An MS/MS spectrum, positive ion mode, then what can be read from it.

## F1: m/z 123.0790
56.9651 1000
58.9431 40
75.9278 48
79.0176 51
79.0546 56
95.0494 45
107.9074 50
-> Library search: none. No formula scored well. Fragments with one fitting formula: 79.0546 C6H7+, 79.0176 C5H3O+. RT 14.5 min.

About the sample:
Organism or sample type: Homo sapiens
Mass spectrometer: Q Exactive
Clinical group: first episode psychosis
Material: plasma
Project: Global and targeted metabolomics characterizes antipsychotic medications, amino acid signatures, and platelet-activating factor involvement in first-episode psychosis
